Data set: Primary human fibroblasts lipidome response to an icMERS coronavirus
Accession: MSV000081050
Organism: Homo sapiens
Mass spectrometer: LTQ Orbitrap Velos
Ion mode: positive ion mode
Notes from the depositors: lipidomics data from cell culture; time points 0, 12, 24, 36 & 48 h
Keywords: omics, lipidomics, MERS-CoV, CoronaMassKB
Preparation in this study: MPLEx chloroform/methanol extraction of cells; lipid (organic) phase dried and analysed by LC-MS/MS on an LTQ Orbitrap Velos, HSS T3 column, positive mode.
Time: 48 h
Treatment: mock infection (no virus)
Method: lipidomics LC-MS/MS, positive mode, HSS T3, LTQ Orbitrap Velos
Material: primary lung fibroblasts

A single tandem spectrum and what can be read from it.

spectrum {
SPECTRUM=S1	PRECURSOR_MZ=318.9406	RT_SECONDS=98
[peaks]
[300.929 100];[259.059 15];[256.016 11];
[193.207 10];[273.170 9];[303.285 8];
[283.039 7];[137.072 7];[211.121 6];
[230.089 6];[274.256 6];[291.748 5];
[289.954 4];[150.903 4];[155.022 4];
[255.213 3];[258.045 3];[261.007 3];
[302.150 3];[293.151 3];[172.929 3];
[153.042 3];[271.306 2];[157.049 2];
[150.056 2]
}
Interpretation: Losses from the precursor: H2O to 300.929. Ranked ion formulas (unconfirmed): C11H5Cl2O7+ (score 0.14, explains 18%). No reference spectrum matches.
